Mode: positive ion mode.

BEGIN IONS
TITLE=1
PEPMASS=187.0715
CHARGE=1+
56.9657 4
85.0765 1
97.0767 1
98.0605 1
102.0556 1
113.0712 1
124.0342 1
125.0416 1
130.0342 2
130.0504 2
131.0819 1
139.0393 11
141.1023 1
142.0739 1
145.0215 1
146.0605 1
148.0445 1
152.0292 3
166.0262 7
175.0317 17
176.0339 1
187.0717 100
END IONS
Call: Tentative composition C7H11N2O4+. This spectrum alone may not be enough to confirm it. RT = 0.8 min

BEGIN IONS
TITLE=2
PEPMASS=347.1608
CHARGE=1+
81.0704 2
143.0946 2
202.1073 2
210.0912 2
225.0791 4
227.1183 10 C14H15N2O+
238.0871 3
240.0891 9
243.1120 2
252.1026 2
253.1343 2
255.1131 100 C15H15N2O2+
256.1212 2
267.0885 2
269.1290 12 C16H17N2O2+
280.0973 2
284.1158 2
285.1255 2
297.1237 63 C17H17N2O3+
315.1344 8 C17H19N2O4+
329.1493 8
347.1597 5 C18H23N2O5+ (precursor)
END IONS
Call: Ion C18H23N2O5+, likely [M+H]+ of C18H22N2O5; structure open. (p = 0.82). RT = 3.5 min

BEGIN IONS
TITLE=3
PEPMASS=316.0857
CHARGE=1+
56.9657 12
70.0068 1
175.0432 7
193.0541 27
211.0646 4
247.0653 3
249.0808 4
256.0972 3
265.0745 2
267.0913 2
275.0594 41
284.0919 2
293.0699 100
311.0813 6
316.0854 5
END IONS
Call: Reads as calcium adduct ion (CaC15H18NO4+). (p = 0.67). RT = 3.9 min

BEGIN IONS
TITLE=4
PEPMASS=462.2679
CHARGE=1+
95.0862 10 C7H11+
107.0859 12 C8H11+
119.0857 10 C9H11+
126.0223 100 C2H8NO3S+
133.1014 9 C10H13+
145.1013 13 C11H13+
147.1171 12 C11H15+
157.1017 12 C12H13+
159.1174 16 C12H15+
183.1163 13
185.1332 17 C14H17+
199.1485 18 C15H19+
208.0640 32 C7H14NO4S+
209.1329 51 C16H17+
213.1643 23 C16H21+
225.1649 9 C17H21+
227.1435 43 C16H19O+
227.1786 21
241.1956 12 C18H25+
319.2425 56 C24H31+
337.2531 89 C24H33O+
462.2675 91 C26H40NO4S+ (precursor)
END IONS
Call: Tentative composition C26H40NO4S+. (p = 0.64). RT = 4.1 min

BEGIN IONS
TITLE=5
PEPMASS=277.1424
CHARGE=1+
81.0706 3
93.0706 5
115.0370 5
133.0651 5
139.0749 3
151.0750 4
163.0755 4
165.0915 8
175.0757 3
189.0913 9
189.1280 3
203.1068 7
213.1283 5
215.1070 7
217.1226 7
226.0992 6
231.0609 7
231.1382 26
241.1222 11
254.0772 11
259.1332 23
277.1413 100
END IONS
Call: Precursor loses H2O to 259.1332, 2 H2O to 241.1222, CH2O2 to 231.1382, C2H4O2 to 217.1226. By mass alone: 93.0706 C7H9+, 81.0706 C6H9+. Formula: undetermined. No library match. RT = 4.2 min

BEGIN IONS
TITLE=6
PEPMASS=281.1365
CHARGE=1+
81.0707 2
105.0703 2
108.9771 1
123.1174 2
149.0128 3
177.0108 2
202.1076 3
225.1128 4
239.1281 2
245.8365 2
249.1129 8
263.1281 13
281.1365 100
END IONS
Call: Tentative composition C13H22NaO5+. Another ion of the same compound would help confirm this. RT = 4.2 min

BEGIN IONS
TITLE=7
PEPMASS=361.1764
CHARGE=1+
166.0866 10 C9H12NO2+
209.1075 4 C14H13N2+
226.1073 5
237.1025 14
238.1104 5
241.0978 5 C14H13N2O2+
253.1340 10 C16H17N2O+
254.1049 10
255.1131 21 C15H15N2O2+
266.1061 5
268.1207 8
269.1289 12 C16H17N2O2+
279.1136 5 C17H15N2O2+
283.1080 6 C16H15N2O3+
296.1154 4
297.1237 100 C17H17N2O3+
299.1019 4
301.1187 31 C16H17N2O4+
314.1265 17 C17H18N2O4+•
316.1422 23 C17H20N2O4+•
329.1500 35 C18H21N2O4+
361.1746 13 C19H25N2O5+ (precursor)
END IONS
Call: Ion C19H25N2O5+, likely [M+H]+ of C19H24N2O5; structure open. (p = 0.87). RT = 4.2 min

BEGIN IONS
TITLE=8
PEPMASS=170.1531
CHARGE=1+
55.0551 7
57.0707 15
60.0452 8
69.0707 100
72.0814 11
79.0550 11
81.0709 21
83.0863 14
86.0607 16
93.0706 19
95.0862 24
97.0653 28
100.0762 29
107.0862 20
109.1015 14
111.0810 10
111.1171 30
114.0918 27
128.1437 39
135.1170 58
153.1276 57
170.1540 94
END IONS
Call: Precursor loses NH3 to 153.1276, H2O + NH3 to 135.1170, C2H2O to 128.1437, C4H8 to 114.0918. By mass alone: 153.1276 C10H17O+, 128.1437 C8H18N+, 114.0918 C6H12NO+, 111.1171 C8H15+, 111.0810 C7H11O+, 109.1015 C8H13+, 100.0762 C5H10NO+, 97.0653 C6H9O+, 95.0862 C7H11+, 86.0607 C4H8NO+, 83.0863 C6H11+, 72.0814 C4H10N+, 69.0707 C5H9+, 57.0707 C4H9+. Formula: undetermined. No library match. RT = 9.1 min

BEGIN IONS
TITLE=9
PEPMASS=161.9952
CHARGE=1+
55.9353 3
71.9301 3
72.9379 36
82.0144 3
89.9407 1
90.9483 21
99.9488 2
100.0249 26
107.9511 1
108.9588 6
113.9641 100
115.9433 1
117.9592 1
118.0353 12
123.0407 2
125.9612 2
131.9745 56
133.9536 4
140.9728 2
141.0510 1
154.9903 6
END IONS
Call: Likely inorganic or metal-containing ion. (p = 0.80). RT = 12.0 min

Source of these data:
Organism: Homo sapiens
Instrument: Q Exactive
Study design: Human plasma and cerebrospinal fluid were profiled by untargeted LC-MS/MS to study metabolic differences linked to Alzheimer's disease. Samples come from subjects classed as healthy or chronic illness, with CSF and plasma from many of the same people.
Material: blood plasma
Extract: methanol-water (4:1)
Clinical group: Alzheimer's disease or chronic illness
Method: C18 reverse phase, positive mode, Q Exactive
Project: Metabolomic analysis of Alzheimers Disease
